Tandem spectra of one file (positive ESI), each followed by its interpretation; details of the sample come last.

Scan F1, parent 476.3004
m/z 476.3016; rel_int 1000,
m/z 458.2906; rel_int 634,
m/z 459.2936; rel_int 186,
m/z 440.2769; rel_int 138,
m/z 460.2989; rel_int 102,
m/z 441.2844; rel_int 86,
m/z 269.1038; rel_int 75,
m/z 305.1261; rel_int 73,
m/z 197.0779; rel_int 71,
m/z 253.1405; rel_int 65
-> Best ion formula, uncertain: C27H42NO6+. tR 287 s.
Ranked candidates for C27H43NO7 [M+H-H2O]+: Zygadenine, CC1CCC2N(C1)CC1C(C(O)C(O)C3(O)C1CC14OC5(O)C(O)CCC1(C)C5CCC34)C2(C)O 13%; CC1CCC2N(C1)CC1C(C(O)CC3(O)C1CC14OC5(O)C(O)CCC1(C)C5CC(O)C34)C2(C)O 4%; something else 83%

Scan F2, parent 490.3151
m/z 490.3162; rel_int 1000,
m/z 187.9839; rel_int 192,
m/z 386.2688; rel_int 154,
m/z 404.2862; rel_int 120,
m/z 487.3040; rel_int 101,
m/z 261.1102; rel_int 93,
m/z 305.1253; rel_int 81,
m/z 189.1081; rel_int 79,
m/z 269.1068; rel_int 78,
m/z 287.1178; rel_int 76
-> Best ion formula, uncertain: C28H44NO6+. A better scan would help confirm this. tR 287 s.

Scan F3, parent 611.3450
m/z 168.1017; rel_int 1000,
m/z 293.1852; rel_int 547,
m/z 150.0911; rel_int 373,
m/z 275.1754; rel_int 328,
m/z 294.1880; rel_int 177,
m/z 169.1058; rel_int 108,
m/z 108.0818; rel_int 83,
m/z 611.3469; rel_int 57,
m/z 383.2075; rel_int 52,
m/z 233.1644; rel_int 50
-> C33H47N4O7+; most likely C33H46N4O7 as [M+H]+. No structure assigned. Likely class: Tetrapyrroles and derivatives. tR 290 s.

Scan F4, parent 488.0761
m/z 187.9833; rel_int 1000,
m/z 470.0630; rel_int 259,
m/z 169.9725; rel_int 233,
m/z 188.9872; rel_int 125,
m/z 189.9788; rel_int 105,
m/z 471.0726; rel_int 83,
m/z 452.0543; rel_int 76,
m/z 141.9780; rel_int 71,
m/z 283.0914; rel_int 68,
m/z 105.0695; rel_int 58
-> Best ion formula, uncertain: C22H22N3O4S3+. tR 295 s.

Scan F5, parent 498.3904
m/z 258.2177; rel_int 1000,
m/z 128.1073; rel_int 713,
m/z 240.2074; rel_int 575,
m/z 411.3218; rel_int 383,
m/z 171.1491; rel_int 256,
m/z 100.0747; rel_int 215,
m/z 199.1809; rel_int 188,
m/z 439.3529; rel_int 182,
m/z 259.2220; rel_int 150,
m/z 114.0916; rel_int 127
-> Best ion formula, uncertain: C27H52N3O5+. tR 310 s.

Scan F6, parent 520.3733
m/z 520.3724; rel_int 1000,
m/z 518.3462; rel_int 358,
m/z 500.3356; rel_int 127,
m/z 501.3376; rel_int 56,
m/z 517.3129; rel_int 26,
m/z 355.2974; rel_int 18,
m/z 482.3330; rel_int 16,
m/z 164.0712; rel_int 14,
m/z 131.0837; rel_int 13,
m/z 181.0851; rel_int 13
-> Best ion formula, uncertain: C32H51NNaO3+. This ion alone may not settle the call. tR 310 s.

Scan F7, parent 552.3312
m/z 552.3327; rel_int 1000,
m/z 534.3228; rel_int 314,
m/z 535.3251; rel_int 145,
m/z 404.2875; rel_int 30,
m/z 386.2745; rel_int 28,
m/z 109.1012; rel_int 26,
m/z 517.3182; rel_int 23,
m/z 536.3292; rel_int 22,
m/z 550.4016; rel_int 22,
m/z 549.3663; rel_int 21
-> Best ion formula, uncertain: C33H46NO6+. tR 312 s.

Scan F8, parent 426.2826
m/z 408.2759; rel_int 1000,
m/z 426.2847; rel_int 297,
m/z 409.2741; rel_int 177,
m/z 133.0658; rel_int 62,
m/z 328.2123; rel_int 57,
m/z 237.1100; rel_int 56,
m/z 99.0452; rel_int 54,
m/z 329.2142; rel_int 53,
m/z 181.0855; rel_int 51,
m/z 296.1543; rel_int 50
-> [M+H]+ of C23H39NO6, probably Prostaglandin E2 serinol amide, CCCCCC(O)C=CC1C(O)CC(=O)C1CC=CCCCC(=O)NC(CO)CO. tR 313 s.
Ranked candidates for C23H39NO6 [M+H]+: Prostaglandin E2 serinol amide, CCCCCC(O)C=CC1C(O)CC(=O)C1CC=CCCCC(=O)NC(CO)CO 82%; something else 18%

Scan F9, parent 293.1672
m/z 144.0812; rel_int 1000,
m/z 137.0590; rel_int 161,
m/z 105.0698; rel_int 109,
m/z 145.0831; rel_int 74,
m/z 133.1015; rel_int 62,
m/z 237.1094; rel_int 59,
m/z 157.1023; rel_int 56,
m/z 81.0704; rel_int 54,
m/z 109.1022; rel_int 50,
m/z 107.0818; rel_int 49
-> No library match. No formula scored well. Fragments with one fitting formula: 144.0812 C10H10N+, 133.1015 C10H13+, 105.0698 C8H9+, 81.0704 C6H9+. tR 315 s.

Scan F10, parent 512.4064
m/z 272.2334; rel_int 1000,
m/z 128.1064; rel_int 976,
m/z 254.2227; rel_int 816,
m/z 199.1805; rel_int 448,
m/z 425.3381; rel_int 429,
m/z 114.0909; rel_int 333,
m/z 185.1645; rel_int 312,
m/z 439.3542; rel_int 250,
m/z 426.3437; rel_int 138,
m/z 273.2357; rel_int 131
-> C28H54N3O5+; most likely C28H53N3O5 as [M+H]+. No structure assigned. Likely class: Fatty Acyls. tR 321 s.

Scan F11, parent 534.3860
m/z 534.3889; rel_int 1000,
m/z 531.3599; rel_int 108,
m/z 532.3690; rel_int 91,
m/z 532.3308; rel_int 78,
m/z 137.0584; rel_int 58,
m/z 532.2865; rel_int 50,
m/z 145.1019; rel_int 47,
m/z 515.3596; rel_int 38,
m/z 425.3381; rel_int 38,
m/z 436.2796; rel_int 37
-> Best ion formula, uncertain: C28H53N3NaO5+. This ion alone may not settle the call. tR 323 s.

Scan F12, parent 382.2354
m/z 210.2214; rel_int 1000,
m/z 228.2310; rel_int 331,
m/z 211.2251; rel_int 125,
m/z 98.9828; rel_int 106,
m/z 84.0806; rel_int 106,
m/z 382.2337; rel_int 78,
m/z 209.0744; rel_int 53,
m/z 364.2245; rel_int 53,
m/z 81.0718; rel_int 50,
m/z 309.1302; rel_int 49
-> Best ion formula, uncertain: C17H37NO6P+. tR 328 s.

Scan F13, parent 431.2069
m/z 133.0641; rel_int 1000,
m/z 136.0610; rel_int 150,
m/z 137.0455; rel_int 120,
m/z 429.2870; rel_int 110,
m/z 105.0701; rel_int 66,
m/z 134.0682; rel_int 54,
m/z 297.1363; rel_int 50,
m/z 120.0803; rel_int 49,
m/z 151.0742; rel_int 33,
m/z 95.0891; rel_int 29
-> Best ion formula, uncertain: C24H31O7+. A better scan would help confirm this. tR 332 s.

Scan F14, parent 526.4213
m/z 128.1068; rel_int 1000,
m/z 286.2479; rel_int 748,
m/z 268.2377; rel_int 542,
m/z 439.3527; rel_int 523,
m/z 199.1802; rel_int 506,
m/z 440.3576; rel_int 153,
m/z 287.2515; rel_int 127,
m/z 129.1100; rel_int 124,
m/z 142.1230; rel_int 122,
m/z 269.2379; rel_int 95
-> C29H56N3O5+; most likely C29H55N3O5 as [M+H]+. No structure assigned. Likely class: Fatty Acyls. tR 333 s.

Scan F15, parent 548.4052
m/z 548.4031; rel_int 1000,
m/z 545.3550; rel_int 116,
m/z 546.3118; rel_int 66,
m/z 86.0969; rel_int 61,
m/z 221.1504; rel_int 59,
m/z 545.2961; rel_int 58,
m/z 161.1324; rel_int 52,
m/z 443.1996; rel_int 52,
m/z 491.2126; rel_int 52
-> Best ion formula, uncertain: C29H55N3NaO5+. This ion alone may not settle the call. tR 335 s.

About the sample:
Source: Ceratotherium simum simum
MS platform: maXis
Study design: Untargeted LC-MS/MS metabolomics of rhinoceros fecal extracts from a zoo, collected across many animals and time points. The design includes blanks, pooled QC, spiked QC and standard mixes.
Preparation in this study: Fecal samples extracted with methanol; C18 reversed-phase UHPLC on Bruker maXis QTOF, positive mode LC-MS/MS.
Material: feces
Method: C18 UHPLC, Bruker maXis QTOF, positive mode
Extract: methanol
Data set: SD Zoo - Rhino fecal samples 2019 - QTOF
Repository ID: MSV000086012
